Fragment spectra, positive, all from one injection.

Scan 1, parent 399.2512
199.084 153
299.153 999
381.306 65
The ion is C18H40O7P+. A better scan would help confirm this. Some main peaks are unassigned, so the spectrum may be mixed. Eluted at 32.3 min.

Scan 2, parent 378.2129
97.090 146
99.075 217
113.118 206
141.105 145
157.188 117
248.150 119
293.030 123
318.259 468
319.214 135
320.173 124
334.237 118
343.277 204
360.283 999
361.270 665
Best ion formula, uncertain: C17H32NO8+. A better scan would help confirm this. Eluted at 31.7 min.

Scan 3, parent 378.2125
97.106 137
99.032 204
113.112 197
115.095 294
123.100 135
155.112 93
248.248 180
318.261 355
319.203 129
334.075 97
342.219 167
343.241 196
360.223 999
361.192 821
Best ion formula, uncertain: C17H32NO8+. A better scan would help confirm this. Eluted at 31.9 min.

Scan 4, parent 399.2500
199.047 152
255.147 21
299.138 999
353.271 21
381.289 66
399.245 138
The ion is C18H40O7P+. A better scan would help confirm this. Some main peaks are unassigned, so the spectrum may be mixed. Eluted at 32.5 min.

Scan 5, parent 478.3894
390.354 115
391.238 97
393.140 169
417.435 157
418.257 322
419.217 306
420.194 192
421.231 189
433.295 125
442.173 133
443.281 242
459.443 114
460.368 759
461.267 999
Best ion formula, uncertain: C29H52NO4+. A better scan would help confirm this. Eluted at 32.7 min.

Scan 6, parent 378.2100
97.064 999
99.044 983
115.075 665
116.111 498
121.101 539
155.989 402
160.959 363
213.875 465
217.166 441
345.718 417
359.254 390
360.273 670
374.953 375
Best ion formula, uncertain: C17H32NO8+. A better scan would help confirm this. Eluted at 32.1 min.

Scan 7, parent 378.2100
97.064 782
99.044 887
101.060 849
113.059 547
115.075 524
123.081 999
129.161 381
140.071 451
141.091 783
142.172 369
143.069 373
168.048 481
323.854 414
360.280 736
Best ion formula, uncertain: C17H32NO8+. A better scan would help confirm this. Eluted at 32.3 min.
Fragment ions: m/z 141.091 C8H13O2+ | m/z 123.081 C8H11O+ | m/z 115.075 C6H11O2+ | m/z 113.059 C6H9O2+ | m/z 101.060 C5H9O2+ | m/z 99.044 C5H7O2+ | m/z 97.064 C6H9O+

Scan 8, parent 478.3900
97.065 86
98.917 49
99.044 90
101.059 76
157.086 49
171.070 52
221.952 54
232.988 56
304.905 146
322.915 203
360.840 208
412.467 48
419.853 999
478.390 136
Best ion formula, uncertain: C29H52NO4+. A better scan would help confirm this. Some main peaks are unassigned, so the spectrum may be mixed. Eluted at 32.0 min.

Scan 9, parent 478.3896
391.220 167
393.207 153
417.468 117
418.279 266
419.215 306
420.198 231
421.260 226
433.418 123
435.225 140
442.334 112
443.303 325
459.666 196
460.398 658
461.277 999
Best ion formula, uncertain: C29H52NO4+. A better scan would help confirm this. Eluted at 32.2 min.

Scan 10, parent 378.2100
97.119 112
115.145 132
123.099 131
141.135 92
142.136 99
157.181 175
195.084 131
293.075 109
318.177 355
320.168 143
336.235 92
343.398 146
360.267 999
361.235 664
Best ion formula, uncertain: C17H32NO8+. A better scan would help confirm this. Eluted at 32.3 min.

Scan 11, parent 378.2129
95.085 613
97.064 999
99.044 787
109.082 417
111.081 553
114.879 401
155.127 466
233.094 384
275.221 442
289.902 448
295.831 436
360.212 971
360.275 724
Best ion formula, uncertain: C17H32NO8+. A better scan would help confirm this. Eluted at 31.7 min.

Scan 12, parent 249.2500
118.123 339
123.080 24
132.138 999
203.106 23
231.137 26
No formula scored well. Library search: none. Eluted at 32.6 min.

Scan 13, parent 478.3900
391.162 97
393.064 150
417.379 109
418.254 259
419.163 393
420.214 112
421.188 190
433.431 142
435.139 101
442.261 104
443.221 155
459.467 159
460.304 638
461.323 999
Best ion formula, uncertain: C29H52NO4+. A better scan would help confirm this. Eluted at 32.0 min.

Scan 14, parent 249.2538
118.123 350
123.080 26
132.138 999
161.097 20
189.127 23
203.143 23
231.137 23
By mass alone: 132.138 C7H18NO+, 118.123 C6H16NO+. No formula scored well. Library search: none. Eluted at 32.2 min.

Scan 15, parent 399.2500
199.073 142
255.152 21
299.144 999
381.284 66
The ion is C18H40O7P+. A better scan would help confirm this. Some main peaks are unassigned, so the spectrum may be mixed. Eluted at 32.1 min.

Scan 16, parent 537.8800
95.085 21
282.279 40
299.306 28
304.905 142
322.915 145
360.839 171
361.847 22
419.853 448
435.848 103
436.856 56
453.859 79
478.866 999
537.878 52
Likely inorganic or metal-containing ion. Eluted at 32.0 min.

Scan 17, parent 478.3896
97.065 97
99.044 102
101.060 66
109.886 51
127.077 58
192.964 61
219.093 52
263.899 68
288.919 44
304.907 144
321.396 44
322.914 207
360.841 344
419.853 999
Best ion formula, uncertain: C29H52NO4+. A better scan would help confirm this. Some main peaks are unassigned, so the spectrum may be mixed. Eluted at 32.2 min.

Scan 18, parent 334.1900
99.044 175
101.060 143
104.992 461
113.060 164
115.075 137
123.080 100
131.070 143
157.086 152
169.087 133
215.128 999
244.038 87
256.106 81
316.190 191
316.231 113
By mass alone: 169.087 C9H13O3+, 157.086 C8H13O3+, 131.070 C6H11O3+, 113.060 C6H9O2+, 99.044 C5H7O2+. No formula scored well. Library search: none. Eluted at 32.2 min.

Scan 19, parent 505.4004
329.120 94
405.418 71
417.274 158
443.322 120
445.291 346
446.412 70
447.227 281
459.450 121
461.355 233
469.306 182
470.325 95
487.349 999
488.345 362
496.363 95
Best ion formula, uncertain: C30H53N2O4+. A better scan would help confirm this. Eluted at 31.8 min.

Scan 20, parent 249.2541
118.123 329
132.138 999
By mass alone: 132.138 C7H18NO+, 118.123 C6H16NO+. No formula scored well. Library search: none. Eluted at 31.8 min.

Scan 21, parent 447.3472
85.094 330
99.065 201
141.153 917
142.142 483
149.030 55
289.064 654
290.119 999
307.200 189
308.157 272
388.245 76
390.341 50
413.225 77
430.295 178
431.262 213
Best ion formula, uncertain: C28H47O4+. A better scan would help confirm this. Some main peaks are unassigned, so the spectrum may be mixed. Eluted at 32.1 min.

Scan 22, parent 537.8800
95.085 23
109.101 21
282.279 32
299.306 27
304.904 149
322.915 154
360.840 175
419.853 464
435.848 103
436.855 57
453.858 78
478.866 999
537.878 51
Likely inorganic or metal-containing ion. Eluted at 32.5 min.

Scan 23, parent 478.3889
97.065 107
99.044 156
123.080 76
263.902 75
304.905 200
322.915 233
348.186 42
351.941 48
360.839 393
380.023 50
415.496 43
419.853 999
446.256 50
Best ion formula, uncertain: C29H52NO4+. A better scan would help confirm this. Some main peaks are unassigned, so the spectrum may be mixed. Eluted at 31.8 min.

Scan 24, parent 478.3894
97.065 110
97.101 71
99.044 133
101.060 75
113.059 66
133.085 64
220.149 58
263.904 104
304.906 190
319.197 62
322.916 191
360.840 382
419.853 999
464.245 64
Best ion formula, uncertain: C29H52NO4+. A better scan would help confirm this. Some main peaks are unassigned, so the spectrum may be mixed. Eluted at 32.6 min.

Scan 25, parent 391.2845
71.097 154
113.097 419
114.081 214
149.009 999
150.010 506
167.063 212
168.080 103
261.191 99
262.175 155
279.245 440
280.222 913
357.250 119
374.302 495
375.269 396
Best ion formula, uncertain: C24H39O4+. Some main peaks are unassigned, so the spectrum may be mixed. Eluted at 32.0 min.

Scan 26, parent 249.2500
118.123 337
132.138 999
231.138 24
No formula scored well. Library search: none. Eluted at 32.4 min.

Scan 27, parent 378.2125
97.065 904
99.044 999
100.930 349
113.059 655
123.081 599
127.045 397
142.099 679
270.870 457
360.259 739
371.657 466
Best ion formula, uncertain: C17H32NO8+. A better scan would help confirm this. Eluted at 31.9 min.
Fragment ions: m/z 123.081 C8H11O+ | m/z 113.059 C6H9O2+ | m/z 99.044 C5H7O2+ | m/z 97.065 C6H9O+

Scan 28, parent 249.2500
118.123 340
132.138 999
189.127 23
No formula scored well. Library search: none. Eluted at 32.0 min.

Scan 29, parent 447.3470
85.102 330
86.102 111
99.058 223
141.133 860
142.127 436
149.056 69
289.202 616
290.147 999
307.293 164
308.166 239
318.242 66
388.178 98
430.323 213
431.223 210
Best ion formula, uncertain: C28H47O4+. A better scan would help confirm this. Some main peaks are unassigned, so the spectrum may be mixed. Eluted at 32.3 min.

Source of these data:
Instrument: LTQ Velos ETD
Run type: pooled QC
Method: LC-MS/MS lipidomics positive mode
Study: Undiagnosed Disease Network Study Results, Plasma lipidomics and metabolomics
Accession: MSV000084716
